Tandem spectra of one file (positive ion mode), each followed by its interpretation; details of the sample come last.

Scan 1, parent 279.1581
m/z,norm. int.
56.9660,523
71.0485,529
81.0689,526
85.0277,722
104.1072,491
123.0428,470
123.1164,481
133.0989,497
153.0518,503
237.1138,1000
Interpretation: Fragments with one fitting formula: 123.1164 C9H15+, 104.1072 C5H14NO+, 85.0277 C4H5O2+. Possible markers: 104.1072 (choline).

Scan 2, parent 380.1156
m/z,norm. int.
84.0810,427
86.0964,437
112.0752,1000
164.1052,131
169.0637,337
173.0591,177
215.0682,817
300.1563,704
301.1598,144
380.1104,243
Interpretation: Fragments with one fitting formula: 112.0752 C6H10NO+, 86.0964 C5H12N+, 84.0810 C5H10N+. Possible markers: 86.0964 (leucine or isoleucine immonium), 84.0810 (lysine or pipecolate immonium).

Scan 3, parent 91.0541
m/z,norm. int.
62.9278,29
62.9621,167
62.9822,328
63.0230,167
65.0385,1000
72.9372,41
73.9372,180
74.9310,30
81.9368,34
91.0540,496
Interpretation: Precursor loses C2H4 to 63.0230. Fragments with one fitting formula: 65.0385 C5H5+, 63.0230 C5H3+.

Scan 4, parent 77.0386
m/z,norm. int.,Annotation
46.9867,357,
51.0229,1000,C4H3+
55.9466,215,
Interpretation: Best ion formula, uncertain: C6H5+.

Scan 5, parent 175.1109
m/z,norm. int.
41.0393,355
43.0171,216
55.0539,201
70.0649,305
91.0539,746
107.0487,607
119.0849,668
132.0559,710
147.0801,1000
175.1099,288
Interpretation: Precursor loses C2H4 to 147.0801, C5H8 to 107.0487. Fragments with one fitting formula: 119.0849 C9H11+, 107.0487 C7H7O+, 91.0539 C7H7+, 55.0539 C4H7+, 43.0171 C2H3O+. Possible markers: 91.0539 (benzyl or tropylium).

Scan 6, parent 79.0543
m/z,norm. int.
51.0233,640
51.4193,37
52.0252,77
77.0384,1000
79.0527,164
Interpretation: Composition C6H7+; not identified further.

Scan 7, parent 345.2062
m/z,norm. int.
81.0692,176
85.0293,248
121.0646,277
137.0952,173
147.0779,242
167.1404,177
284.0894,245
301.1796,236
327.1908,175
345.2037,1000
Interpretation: Best ion formula, uncertain: C21H29O4+.

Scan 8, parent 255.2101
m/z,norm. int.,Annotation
81.0695,693,C6H9+
83.0848,319,C6H11+
85.0281,1000,
105.0689,454,C8H9+
145.0995,308,
147.1159,285,C11H15+
159.1160,478,C12H15+
173.1315,873,C13H17+
199.1457,305,
255.2091,841,C19H27+ (precursor)
Interpretation: Best ion formula, uncertain: C19H27+. The call may need more than this one scan.

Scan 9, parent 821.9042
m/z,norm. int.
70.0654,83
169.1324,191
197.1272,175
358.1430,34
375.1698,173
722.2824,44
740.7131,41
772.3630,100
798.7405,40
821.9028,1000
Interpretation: Fragments with one fitting formula: 70.0654 C4H8N+. Possible markers: 70.0654 (proline immonium).

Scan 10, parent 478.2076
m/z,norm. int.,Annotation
86.0960,150,C5H12N+
100.9928,104,
302.1723,1000,
303.1757,152,
311.1366,93,
405.1776,82,
412.6948,100,
447.2361,77,
448.6920,105,
449.1958,101,
Interpretation: Ion C24H32NO9+, likely [M+H]+ of C24H31NO9; structure open. A better scan would help confirm this.

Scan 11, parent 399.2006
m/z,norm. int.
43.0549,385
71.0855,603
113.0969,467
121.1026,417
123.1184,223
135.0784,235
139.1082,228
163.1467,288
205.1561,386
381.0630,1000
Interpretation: Fragments with one fitting formula: 71.0855 C5H11+.

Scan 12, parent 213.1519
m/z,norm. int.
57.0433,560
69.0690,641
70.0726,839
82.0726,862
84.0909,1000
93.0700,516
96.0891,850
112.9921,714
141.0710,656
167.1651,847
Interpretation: No confident match or formula.

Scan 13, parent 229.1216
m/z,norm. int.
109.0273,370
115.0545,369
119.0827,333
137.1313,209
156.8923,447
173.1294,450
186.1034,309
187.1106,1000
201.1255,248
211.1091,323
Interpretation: Composition C15H17O2+; not identified further.

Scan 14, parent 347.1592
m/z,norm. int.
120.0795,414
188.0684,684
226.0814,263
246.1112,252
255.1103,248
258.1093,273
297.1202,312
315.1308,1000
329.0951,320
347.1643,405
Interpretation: Best ion formula, uncertain: C18H23N2O5+. The call may need more than this one scan.

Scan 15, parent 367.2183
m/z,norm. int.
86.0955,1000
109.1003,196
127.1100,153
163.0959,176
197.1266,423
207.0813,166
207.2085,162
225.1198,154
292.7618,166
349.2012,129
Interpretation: Fragments with one fitting formula: 109.1003 C8H13+.

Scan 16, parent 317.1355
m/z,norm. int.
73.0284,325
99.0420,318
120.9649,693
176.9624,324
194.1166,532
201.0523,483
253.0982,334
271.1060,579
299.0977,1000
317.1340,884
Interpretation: Fragments with one fitting formula: 73.0284 C3H5O2+.

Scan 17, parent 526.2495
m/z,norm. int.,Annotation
60.0450,95,
70.0656,65,
83.0851,69,C6H11+
85.0287,419,C4H5O2+
86.0951,47,
113.9622,43,
141.0171,1000,C6H5O4+
159.0286,616,C6H7O5+
177.0378,66,
317.0483,64,
Interpretation: Ion C22H40NO13+, likely [M+NH4]+ of C22H36O13; structure open.

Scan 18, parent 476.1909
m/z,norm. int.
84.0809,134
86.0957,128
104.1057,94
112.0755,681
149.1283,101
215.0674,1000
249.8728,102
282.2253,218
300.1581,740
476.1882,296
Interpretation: Precursor loses C6H8O6 to 300.1581. Fragments with one fitting formula: 149.1283 C6H17N2O2+, 112.0755 C6H10NO+, 86.0957 C5H12N+, 84.0809 C5H10N+.

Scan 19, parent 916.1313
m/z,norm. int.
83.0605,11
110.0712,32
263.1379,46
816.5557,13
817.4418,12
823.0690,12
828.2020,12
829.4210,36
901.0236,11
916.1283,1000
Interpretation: Fragments with one fitting formula: 110.0712 C5H8N3+, 83.0605 C4H7N2+. Possible markers: 110.0712 (histidine immonium).

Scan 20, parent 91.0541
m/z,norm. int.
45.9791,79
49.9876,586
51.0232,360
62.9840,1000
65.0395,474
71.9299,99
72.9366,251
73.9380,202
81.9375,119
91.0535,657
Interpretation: Best ion formula, uncertain: C7H7+. The call may need more than this one scan. Much of the strong signal is not assigned to this ion.

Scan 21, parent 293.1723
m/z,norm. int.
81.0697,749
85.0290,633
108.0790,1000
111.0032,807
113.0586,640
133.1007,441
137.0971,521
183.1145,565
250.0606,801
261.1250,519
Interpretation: Fragments with one fitting formula: 133.1007 C10H13+, 81.0697 C6H9+.

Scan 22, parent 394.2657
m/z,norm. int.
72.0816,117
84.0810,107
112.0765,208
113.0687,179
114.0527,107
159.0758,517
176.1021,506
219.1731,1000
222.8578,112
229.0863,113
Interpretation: Tentative formulas, best first: C16H36N5O6+, score 0.17. Fragments with one fitting formula: 159.0758 C6H11N2O3+, 84.0810 C5H10N+.

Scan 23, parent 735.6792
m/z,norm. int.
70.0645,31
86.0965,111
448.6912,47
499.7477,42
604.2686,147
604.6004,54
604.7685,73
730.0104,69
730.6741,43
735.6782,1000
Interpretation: Fragments with one fitting formula: 86.0965 C5H12N+, 70.0645 C4H8N+. Possible markers: 86.0965 (leucine or isoleucine immonium), 70.0645 (proline immonium).

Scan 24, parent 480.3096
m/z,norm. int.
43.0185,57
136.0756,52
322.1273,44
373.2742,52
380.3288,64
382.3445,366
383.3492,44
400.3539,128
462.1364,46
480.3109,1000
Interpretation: Precursor loses SO3 to 400.3539. Fragments with one fitting formula: 136.0756 C8H10NO+.

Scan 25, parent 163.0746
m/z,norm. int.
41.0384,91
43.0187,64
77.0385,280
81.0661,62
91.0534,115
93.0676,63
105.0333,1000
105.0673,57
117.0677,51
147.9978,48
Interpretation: Tentative formulas, best first: C10H11O2+, score 0.67. If C10H11O2+: fragment formulas: 105.0333 C7H5O+, 91.0534 C7H7+, 77.0385 C6H5+, 43.0187 C2H3O+, 41.0384 C3H5+.

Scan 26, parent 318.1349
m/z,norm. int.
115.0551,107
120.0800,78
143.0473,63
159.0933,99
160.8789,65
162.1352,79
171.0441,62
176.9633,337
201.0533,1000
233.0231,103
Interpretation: Precursor loses C8H13NO5 to 115.0551. Fragments with one fitting formula: 120.0800 C8H10N+.

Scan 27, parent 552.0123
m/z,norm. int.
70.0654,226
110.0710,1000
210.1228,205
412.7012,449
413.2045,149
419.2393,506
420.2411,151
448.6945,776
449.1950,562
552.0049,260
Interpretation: Fragments with one fitting formula: 110.0710 C5H8N3+, 70.0654 C4H8N+. Possible markers: 110.0710 (histidine immonium), 70.0654 (proline immonium).

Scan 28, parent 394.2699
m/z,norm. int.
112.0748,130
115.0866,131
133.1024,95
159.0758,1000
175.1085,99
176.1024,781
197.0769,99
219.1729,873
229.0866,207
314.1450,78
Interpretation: Tentative formulas, best first: C21H36N3O4+, score 0.44. Fragments with one fitting formula: 159.0758 C6H11N2O3+, 115.0866 C5H11N2O+.

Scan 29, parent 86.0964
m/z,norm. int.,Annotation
40.9701,257,
41.0397,482,
43.0546,373,C3H7+
44.0497,885,C2H6N+
56.0497,1000,C3H6N+
57.0580,879,
57.9381,290,
67.0525,300,
71.0720,506,
86.0960,389,C5H12N+ (precursor)
Interpretation: Best ion formula, uncertain: C5H12N+. The call may need more than this one scan.

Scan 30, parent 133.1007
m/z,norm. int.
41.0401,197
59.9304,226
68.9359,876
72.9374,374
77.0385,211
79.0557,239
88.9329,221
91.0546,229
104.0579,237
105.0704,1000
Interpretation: Composition C10H13+; not identified further. A better scan would help confirm this. Much of the strong signal is not assigned to this ion.

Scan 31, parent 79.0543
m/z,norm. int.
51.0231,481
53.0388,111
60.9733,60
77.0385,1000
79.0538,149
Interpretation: Best ion formula, uncertain: C6H7+.

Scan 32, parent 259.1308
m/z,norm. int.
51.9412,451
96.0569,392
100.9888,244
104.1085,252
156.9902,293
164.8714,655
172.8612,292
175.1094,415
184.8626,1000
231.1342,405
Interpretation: Unknown.

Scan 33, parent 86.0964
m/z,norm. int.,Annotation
40.9705,291,
41.0391,722,C3H5+
43.0544,666,C3H7+
44.0141,285,
44.0501,1000,C2H6N+
55.9342,304,
56.9354,572,
57.9340,246,
57.9424,360,
69.0691,347,C5H9+
Interpretation: Best ion formula, uncertain: C5H12N+. The call may need more than this one scan.

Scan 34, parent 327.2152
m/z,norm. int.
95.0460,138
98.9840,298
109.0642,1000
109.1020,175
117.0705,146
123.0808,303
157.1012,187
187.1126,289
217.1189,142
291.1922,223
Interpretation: Tentative formulas, best first: C18H31O5+, score 0.12. Fragments with one fitting formula: 157.1012 C12H13+, 123.0808 C8H11O+.

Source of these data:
Source: Homo sapiens
Acquired on: 6545 Q-TOF LC/MS
Title: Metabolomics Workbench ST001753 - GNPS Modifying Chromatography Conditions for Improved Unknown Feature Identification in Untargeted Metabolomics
